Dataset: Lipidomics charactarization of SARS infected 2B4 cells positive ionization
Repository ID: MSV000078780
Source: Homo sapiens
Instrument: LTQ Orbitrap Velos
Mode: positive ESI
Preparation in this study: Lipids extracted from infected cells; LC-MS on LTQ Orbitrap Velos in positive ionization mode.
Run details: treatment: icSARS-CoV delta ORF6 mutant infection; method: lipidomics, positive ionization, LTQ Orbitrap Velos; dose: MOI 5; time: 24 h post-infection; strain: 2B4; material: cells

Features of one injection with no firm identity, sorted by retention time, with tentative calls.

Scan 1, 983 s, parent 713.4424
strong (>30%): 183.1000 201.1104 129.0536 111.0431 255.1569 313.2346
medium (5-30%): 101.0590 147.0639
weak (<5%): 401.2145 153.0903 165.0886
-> Best ion formula, uncertain: C38H65O12+.
Annotated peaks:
101.0590 C5H9O2+
111.0431 C6H7O2+
129.0536 C6H9O3+
147.0639 C6H11O4+
183.1000 C10H15O3+
201.1104 C10H17O4+
255.1569 C14H23O4+
313.2346 C18H33O4+
Structure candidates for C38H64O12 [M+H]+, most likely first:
12% O=C1CCCCCCCCCCCCC(=O)OCCCCOC(=O)CCCCC(=O)OCCCCOC(=O)CCCCC(=O)OCCCCO1 (in silico)
88% not listed

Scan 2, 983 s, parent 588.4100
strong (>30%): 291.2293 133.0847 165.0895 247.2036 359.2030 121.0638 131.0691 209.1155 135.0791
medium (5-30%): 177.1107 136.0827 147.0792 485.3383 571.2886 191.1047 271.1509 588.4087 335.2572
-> Small ions: 135.0791 C9H11O+, 133.0847 C6H13O3+, 131.0691 C6H11O3+, 121.0638 C8H9O+. Often a marker: 133.0847 (polyethylene glycol unit); isomers are possible. No formula scored well. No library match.

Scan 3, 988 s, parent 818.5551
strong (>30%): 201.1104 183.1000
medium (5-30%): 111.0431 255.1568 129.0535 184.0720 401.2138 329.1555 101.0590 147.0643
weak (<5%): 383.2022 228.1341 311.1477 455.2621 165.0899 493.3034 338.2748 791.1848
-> Small ions: 147.0643 C6H11O4+, 129.0535 C6H9O3+, 111.0431 C6H7O2+, 101.0590 C5H9O2+. No formula scored well. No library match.

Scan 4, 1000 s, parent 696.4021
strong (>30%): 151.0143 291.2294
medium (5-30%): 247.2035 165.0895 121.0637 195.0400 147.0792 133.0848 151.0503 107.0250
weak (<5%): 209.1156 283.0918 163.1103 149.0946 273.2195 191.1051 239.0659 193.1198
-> Ranked ion formulas (unconfirmed): C33H63NO12P+ (98% of fragment height); C38H59NNaO9+ (94% of fragment height). Assuming C33H63NO12P+: fragments: 291.2294 C19H31O2+, 247.2035 C17H27O+, 195.0400 C6H12O5P+, 165.0895 C10H13O2+, 151.0503 C5H12O3P+, 151.0143 C4H8O4P+, 147.0792 C10H11O+, 133.0848 C6H13O3+, 121.0637 C8H9O+. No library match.

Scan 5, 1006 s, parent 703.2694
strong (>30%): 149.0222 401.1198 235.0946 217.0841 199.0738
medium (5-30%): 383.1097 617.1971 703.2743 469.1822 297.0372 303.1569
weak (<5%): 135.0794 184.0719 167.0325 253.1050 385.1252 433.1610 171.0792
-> Ranked ion formulas (unconfirmed): C39H43O12+ (100% of fragment height). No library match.

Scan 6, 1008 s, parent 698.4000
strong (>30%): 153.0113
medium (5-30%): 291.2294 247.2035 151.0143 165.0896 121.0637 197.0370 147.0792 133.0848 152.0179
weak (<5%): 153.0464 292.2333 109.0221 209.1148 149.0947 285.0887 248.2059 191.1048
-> Small ions: 165.0896 C10H13O2+, 133.0848 C6H13O3+, 121.0637 C8H9O+. No formula scored well. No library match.

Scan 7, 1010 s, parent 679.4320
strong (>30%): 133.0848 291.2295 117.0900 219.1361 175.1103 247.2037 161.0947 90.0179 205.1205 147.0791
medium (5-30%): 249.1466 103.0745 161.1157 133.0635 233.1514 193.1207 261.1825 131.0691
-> Small ions: 161.1157 C8H17O3+, 133.0848 C6H13O3+, 131.0691 C6H11O3+, 117.0900 C6H13O2+, 103.0745 C5H11O2+. Often a marker: 133.0848 (polyethylene glycol unit); isomers are possible. Ranked ion formulas (unconfirmed): C33H63N2O12+ (100% of fragment height). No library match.

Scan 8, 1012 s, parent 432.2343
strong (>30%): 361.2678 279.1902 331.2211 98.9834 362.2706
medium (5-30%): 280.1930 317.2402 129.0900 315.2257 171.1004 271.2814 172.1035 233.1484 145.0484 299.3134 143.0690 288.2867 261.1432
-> Best ion formula, uncertain: C24H34NO6+. A better scan would help confirm this.

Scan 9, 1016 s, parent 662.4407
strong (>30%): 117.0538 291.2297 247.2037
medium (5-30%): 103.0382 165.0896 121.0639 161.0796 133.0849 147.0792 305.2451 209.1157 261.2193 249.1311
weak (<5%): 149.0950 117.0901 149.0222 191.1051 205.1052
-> [M+NH4]+ of C34H60O11; a weak lead is CCCCCCCCCc1ccc(OCCOCCOCCOCCOCCOCCOCCOCCOCC(=O)OC)cc1 or something close to it. Class: Phenol ethers.
Annotated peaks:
103.0382 C4H7O3+
117.0538 C5H9O3+
117.0901 C6H13O2+
121.0639 C8H9O+
133.0849 C6H13O3+
147.0792 C10H11O+
149.0222 C8H5O3+
149.0950 C10H13O+
161.0796 C7H13O4+
165.0896 C10H13O2+
209.1157 C12H17O3+
247.2037 C17H27O+
249.1311 C11H21O6+
261.2193 C18H29O+
291.2297 C19H31O2+
305.2451 C20H33O2+
Structure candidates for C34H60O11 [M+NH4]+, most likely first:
41% CCCCCCCCCc1ccc(OCCOCCOCCOCCOCCOCCOCCOCCOCC(=O)OC)cc1
17% CCCCCCCCCc1ccc(OCCOCCOCCOCCOCCOCCOCCOCCOCCC(=O)O)cc1
42% not listed

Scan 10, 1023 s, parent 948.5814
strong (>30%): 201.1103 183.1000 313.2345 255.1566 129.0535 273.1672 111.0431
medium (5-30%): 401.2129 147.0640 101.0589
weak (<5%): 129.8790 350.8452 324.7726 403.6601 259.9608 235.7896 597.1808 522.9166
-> Small ions: 147.0640 C6H11O4+, 129.0535 C6H9O3+, 111.0431 C6H7O2+, 101.0589 C5H9O2+. No formula scored well. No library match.

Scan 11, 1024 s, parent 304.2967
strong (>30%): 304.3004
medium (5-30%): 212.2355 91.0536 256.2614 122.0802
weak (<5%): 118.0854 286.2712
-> Small ions: 91.0536 C7H7+. Often a marker: 91.0536 (benzyl or tropylium); isomers are possible. No formula scored well. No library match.

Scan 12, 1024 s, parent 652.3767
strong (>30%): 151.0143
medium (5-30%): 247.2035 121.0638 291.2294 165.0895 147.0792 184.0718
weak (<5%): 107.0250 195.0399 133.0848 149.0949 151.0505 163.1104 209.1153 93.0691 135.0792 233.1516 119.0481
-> Ranked ion formulas (unconfirmed): C31H59NO11P+ (100% of fragment height). Assuming C31H59NO11P+: assigned ions: 291.2294 C19H31O2+, 247.2035 C17H27O+, 184.0718 C5H15NO4P+, 165.0895 C10H13O2+, 151.0143 C4H8O4P+, 147.0792 C10H11O+, 121.0638 C8H9O+. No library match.

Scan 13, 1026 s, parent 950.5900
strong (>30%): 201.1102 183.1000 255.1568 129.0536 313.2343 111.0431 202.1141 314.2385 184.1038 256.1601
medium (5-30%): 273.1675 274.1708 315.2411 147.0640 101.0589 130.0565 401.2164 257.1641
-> Small ions: 147.0640 C6H11O4+, 129.0536 C6H9O3+, 111.0431 C6H7O2+, 101.0589 C5H9O2+. No formula scored well. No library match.

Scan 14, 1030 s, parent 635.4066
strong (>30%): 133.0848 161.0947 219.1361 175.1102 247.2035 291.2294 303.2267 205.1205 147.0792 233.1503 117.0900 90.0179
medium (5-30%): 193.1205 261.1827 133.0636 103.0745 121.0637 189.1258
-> Small ions: 133.0848 C6H13O3+, 121.0637 C8H9O+, 117.0900 C6H13O2+, 103.0745 C5H11O2+. Often a marker: 133.0848 (polyethylene glycol unit); isomers are possible. No formula scored well. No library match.

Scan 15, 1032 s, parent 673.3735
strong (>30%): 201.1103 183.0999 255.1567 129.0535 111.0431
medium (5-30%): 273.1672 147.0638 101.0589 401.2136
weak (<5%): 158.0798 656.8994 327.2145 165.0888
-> C34H57O13+; most likely C34H56O13 as [M+H]+. No structure assigned.
Annotated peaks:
101.0589 C5H9O2+
111.0431 C6H7O2+
129.0535 C6H9O3+
147.0638 C6H11O4+
183.0999 C10H15O3+
201.1103 C10H17O4+
255.1567 C14H23O4+
273.1672 C14H25O5+
401.2136 C20H33O8+

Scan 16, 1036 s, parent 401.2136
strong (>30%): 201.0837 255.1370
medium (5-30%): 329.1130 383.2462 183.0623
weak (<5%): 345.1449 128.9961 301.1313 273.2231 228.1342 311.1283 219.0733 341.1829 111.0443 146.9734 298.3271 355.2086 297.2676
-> Composition C20H33O8+; not identified further. A better scan would help confirm this. Much of the strong signal is not assigned to this ion.

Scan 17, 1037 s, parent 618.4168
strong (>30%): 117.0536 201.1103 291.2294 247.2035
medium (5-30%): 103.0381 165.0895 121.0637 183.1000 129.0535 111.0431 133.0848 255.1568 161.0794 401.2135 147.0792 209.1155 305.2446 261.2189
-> [M+NH4]+ of C32H56O10; a weak lead is CCCCCCCCCc1ccc(OCCOCCOCCOCCOCCOCCOCCOCC(=O)OC)cc1 or something close to it.
Annotated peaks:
103.0381 C4H7O3+
111.0431 C6H7O2+
117.0536 C5H9O3+
121.0637 C8H9O+
129.0535 C6H9O3+
133.0848 C6H13O3+
147.0792 C10H11O+
161.0794 C7H13O4+
165.0895 C10H13O2+
183.1000 C10H15O3+
201.1103 C10H17O4+
209.1155 C12H17O3+
247.2035 C17H27O+
255.1568 C14H23O4+
261.2189 C18H29O+
291.2294 C19H31O2+
305.2446 C20H33O2+
401.2135 C20H33O8+
Structure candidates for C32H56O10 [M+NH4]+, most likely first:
35% CCCCCCCCCc1ccc(OCCOCCOCCOCCOCCOCCOCCOCC(=O)OC)cc1
23% CCCCCCCCCc1ccc(OCCOCCOCCOCCOCCOCCOCCOCCC(=O)O)cc1
42% not listed

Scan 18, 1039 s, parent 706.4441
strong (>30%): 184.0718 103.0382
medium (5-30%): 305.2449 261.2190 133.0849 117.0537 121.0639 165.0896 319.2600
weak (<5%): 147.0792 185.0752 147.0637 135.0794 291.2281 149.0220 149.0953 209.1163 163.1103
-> Small ions: 133.0849 C6H13O3+, 121.0639 C8H9O+, 117.0537 C5H9O3+, 103.0382 C4H7O3+. No formula scored well. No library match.

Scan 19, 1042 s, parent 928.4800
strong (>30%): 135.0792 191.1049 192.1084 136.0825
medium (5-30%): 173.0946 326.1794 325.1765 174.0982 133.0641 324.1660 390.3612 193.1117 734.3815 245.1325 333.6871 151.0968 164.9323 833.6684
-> Best ion formula, uncertain: C57H68NO10+. The selected precursor is its M+2 isotope peak.

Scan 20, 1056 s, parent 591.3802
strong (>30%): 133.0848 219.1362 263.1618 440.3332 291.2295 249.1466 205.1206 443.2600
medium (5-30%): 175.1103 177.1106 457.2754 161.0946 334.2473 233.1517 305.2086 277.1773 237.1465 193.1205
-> Small ions: 133.0848 C6H13O3+. Often a marker: 133.0848 (polyethylene glycol unit); isomers are possible. Ranked ion formulas (unconfirmed): C29H55N2O10+ (100% of fragment height). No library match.

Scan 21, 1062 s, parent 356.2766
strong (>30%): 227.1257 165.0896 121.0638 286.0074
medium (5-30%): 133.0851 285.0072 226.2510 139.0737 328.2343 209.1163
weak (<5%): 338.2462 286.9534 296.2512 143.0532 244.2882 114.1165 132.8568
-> [M+NH4]+ of C20H34O4; a weak lead is CC(C)(C)CC(C)(C)c1ccc(OCCOCCOCCO)cc1 or something close to it.
Annotated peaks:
121.0638 C8H9O+
139.0737 C8H11O2+
165.0896 C10H13O2+
226.2510 C15H32N+
227.1257 C12H19O4+
Structure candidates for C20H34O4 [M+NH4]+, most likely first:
37% CC(C)(C)CC(C)(C)c1ccc(OCCOCCOCCO)cc1
6% CCCCCC(C)(C)c1ccc(OCCOCCOCCO)cc1
57% not listed

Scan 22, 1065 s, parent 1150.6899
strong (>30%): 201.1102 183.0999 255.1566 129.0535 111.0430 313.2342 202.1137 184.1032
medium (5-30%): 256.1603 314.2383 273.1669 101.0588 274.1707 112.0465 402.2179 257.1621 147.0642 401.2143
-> Small ions: 147.0642 C6H11O4+, 129.0535 C6H9O3+, 111.0430 C6H7O2+, 101.0588 C5H9O2+. No formula scored well. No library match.

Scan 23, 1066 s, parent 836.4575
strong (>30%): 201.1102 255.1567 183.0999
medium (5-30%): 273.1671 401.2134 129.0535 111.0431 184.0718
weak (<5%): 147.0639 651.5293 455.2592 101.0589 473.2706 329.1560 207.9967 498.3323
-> C40H70NO17+; most likely C40H66O17 as [M+NH4]+. No structure assigned.
Annotated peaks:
111.0431 C6H7O2+
129.0535 C6H9O3+
147.0639 C6H11O4+
183.0999 C10H15O3+
201.1102 C10H17O4+
255.1567 C14H23O4+
273.1671 C14H25O5+
401.2134 C20H33O8+
Structure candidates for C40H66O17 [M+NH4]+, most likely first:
20% O=C(O)CCCCC(=O)OCCCCOC(=O)CCCCC(=O)OCCCCOC(=O)CCCCC(=O)OCCCCOC(=O)CCCCC(=O)OCCCCO (in silico)
80% not listed

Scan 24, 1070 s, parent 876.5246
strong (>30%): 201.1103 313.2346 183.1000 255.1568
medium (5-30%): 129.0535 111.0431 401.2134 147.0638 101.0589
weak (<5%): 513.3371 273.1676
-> Small ions: 147.0638 C6H11O4+, 129.0535 C6H9O3+, 111.0431 C6H7O2+, 101.0589 C5H9O2+. No formula scored well. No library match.

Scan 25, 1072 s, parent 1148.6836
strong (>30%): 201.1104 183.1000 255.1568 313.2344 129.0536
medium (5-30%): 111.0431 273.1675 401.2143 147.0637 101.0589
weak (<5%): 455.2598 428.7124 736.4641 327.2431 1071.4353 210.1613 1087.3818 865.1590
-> Small ions: 129.0536 C6H9O3+, 111.0431 C6H7O2+, 101.0589 C5H9O2+. No formula scored well. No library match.
